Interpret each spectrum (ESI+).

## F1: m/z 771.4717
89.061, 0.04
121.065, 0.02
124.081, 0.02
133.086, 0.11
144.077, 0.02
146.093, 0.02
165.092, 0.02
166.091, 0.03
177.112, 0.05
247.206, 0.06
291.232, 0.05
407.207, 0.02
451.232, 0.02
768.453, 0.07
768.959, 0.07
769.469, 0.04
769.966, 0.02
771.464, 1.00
Low-mass fragments fit 89.061 C4H9O2+. Possible markers: 89.061 (polyethylene glycol unit). Retention 6.9 min.

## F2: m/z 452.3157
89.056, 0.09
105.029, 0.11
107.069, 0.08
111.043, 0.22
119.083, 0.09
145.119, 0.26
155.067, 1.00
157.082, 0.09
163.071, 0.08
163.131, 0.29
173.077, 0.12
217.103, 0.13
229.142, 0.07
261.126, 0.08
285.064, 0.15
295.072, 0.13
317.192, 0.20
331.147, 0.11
Low-mass fragments fit 163.131 C8H19O3+, 107.069 C4H11O3+. Retention 6.7 min.

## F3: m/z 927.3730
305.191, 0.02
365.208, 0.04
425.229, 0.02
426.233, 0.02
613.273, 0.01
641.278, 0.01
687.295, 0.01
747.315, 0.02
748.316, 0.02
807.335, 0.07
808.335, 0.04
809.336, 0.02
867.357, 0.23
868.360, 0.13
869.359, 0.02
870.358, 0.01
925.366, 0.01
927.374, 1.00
Precursor loses C2H4O2 to 867.357, C6H12O6 to 747.315. Retention 5.9 min.

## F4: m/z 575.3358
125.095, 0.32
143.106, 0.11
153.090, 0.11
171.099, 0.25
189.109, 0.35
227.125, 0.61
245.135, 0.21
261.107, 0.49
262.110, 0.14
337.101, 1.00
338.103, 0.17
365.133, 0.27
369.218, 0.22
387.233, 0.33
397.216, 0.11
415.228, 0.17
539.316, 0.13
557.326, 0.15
Best ion formula, uncertain: C29H51O11+. Much of the strong signal is not assigned to this ion. Retention 5.7 min.

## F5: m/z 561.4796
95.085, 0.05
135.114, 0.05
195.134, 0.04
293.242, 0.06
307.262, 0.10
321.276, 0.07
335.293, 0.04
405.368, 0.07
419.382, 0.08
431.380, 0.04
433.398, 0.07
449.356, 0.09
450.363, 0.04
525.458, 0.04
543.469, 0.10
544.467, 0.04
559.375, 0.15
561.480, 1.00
Precursor loses H2O to 543.469, 2 H2O to 525.458. Retention 6.8 min.

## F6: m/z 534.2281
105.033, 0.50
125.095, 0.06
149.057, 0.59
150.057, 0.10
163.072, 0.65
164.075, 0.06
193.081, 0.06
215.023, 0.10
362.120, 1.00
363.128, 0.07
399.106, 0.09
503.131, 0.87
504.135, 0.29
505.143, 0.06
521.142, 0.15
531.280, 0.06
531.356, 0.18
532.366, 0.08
Best ion formula, uncertain: C27H36NO10+. A better scan would help confirm this. Retention 6.6 min.

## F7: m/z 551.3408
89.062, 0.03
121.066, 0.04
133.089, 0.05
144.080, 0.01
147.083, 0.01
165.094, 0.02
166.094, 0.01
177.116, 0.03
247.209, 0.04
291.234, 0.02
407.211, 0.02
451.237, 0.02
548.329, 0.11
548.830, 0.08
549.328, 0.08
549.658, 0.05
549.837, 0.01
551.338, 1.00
Low-mass fragments fit 89.062 C4H9O2+. Possible markers: 89.062 (polyethylene glycol unit). Retention 7.0 min.

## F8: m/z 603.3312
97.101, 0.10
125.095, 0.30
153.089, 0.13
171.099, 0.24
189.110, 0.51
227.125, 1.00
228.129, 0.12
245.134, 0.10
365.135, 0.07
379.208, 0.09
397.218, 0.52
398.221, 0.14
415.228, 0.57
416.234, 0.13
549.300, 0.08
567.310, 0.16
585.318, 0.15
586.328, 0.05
Best ion formula, uncertain: C30H51O12+. This ion alone may not settle the call. Much of the strong signal is not assigned to this ion. Retention 5.8 min.

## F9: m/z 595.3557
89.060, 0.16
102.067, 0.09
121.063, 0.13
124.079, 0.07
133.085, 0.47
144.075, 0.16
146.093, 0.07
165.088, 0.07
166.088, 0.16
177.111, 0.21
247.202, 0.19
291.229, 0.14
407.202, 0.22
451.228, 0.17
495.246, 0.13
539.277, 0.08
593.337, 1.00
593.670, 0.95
Low-mass fragments fit 144.075 C5H10N3O2+, 89.060 C4H9O2+. Possible markers: 89.060 (polyethylene glycol unit). Retention 6.9 min.

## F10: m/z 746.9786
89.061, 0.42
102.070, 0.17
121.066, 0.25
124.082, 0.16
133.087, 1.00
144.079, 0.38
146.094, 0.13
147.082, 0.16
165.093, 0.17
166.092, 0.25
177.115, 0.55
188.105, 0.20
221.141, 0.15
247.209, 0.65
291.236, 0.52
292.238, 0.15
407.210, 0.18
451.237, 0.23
Low-mass fragments fit 89.061 C4H9O2+. Possible markers: 89.061 (polyethylene glycol unit). Retention 6.9 min.

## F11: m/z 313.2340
81.070, 0.06 C6H9+
93.070, 0.05 C7H9+
95.085, 0.05 C7H11+
105.033, 0.37 C7H5O+
107.084, 0.05 C8H11+
109.062, 0.04
119.084, 0.05 C9H11+
121.100, 0.05 C9H13+
123.115, 0.06
133.101, 0.06 C10H13+
147.115, 0.08 C11H15+
149.058, 1.00 C9H9O2+
150.060, 0.04
151.111, 0.04 C10H15O+
165.126, 0.07 C11H17O+
179.141, 0.11
277.212, 0.10
295.222, 0.14
Best ion formula, uncertain: C18H33O4+. A better scan would help confirm this. Estimated probability 0.89. Retention 5.9 min.

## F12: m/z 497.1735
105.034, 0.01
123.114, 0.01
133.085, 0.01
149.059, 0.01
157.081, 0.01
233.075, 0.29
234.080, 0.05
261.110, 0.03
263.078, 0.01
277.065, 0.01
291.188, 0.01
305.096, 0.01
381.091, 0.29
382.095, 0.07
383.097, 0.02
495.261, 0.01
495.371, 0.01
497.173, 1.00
The ion is C25H30NaO9+. A better scan would help confirm this. Retention 5.7 min.

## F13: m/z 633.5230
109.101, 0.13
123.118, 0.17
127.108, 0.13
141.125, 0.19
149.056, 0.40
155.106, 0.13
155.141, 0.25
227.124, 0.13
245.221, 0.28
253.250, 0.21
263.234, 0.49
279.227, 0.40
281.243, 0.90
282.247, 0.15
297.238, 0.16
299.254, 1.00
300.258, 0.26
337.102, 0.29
Low-mass fragments fit 123.118 C9H15+. Retention 6.2 min.

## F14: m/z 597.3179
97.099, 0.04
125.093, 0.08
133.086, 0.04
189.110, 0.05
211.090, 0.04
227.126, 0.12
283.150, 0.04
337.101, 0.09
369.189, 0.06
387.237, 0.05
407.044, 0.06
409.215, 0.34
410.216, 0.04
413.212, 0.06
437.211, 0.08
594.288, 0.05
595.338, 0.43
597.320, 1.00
The ion is C29H50NaO11+. Retention 5.8 min.

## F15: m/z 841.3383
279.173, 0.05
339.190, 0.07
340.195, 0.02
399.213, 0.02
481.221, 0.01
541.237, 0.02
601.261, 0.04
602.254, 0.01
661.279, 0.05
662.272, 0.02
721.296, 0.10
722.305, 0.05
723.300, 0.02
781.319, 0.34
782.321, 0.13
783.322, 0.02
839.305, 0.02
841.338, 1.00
Precursor loses C2H4O2 to 781.319, C6H12O6 to 661.279. Retention 5.7 min.

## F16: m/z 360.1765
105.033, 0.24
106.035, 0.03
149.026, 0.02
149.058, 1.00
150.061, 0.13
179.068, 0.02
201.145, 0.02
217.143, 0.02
The ion is C20H26NO5+. A better scan would help confirm this. Much of the strong signal is not assigned to this ion. Retention 6.0 min.

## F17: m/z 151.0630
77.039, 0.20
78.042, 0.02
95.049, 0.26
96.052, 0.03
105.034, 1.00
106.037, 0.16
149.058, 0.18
The ion is C6H7N4O+. A better scan would help confirm this. Much of the strong signal is not assigned to this ion. Retention 6.0 min.

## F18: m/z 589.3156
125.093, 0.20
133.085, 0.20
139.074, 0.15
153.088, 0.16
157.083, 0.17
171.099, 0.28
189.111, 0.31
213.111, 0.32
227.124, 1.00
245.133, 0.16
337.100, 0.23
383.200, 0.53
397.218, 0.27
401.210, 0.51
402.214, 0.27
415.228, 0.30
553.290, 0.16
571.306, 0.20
Best ion formula, uncertain: C29H49O12+. A better scan would help confirm this. Much of the strong signal is not assigned to this ion. Retention 5.7 min.

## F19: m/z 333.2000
105.032, 0.33
106.036, 0.05
149.057, 1.00 C7H10NaO2+
150.060, 0.11
215.019, 0.06
279.226, 0.02
285.062, 0.02
333.199, 0.06
Best ion formula, uncertain: C18H30NaO4+. This ion alone may not settle the call. Estimated probability 0.89. Retention 6.3 min.

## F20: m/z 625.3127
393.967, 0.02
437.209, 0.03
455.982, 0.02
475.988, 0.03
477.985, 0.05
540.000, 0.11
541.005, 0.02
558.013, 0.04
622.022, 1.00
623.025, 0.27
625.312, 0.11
Best ion formula, uncertain: C30H50NaO12+. A better scan would help confirm this. Much of the strong signal is not assigned to this ion. Retention 5.8 min.

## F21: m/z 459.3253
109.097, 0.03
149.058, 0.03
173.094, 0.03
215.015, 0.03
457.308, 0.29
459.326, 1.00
Formula candidates: C24H47N2O4S+, score 0.14. Retention 5.7 min.

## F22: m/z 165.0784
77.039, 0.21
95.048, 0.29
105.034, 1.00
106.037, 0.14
Formula candidates: C7H9N4O+, score 0.26. Retention 6.8 min.

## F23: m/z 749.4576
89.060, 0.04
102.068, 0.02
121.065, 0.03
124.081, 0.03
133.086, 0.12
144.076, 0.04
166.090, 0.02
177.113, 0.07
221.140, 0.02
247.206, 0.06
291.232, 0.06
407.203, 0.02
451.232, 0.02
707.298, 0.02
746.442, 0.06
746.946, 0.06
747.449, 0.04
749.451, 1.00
Low-mass fragments fit 89.060 C4H9O2+. Possible markers: 89.060 (polyethylene glycol unit). Retention 6.9 min.

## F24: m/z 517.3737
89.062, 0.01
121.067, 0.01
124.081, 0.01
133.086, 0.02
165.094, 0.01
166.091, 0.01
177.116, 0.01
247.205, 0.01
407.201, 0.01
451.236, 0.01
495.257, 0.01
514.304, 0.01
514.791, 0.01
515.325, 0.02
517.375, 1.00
Best ion formula, uncertain: C26H54NaO8+. This ion alone may not settle the call. Retention 7.1 min.

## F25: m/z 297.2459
81.072, 0.15 C6H9+
93.071, 0.06 C7H9+
95.088, 0.27 C7H11+
107.086, 0.05 C8H11+
109.103, 0.20 C8H13+
113.060, 0.05 C6H9O2+
121.102, 0.11 C9H13+
123.119, 0.05 C9H15+
135.118, 0.09 C10H15+
141.128, 0.05 C9H17O+
151.150, 0.04 C11H19+
153.128, 0.05 C10H17O+
155.145, 0.05 C10H19O+
169.125, 0.26
169.161, 0.30 C11H21O+
183.140, 1.00 C11H19O2+
184.144, 0.10
251.240, 0.12 C17H31O+ (loss of CH2O2)
Best ion formula, uncertain: C18H33O3+. A better scan would help confirm this. Estimated probability 0.89. Retention 7.1 min.

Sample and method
Organism or sample type: Homo sapiens
Instrument: maXis
Study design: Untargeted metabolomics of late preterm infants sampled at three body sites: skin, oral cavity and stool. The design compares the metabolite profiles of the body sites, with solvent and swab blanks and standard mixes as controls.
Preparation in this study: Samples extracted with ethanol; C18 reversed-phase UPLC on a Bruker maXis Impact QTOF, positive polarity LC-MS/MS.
Sample: material: skin swab; clinical group: healthy late preterm infant; method: C18 RP-UPLC maXis Impact positive mode
Repository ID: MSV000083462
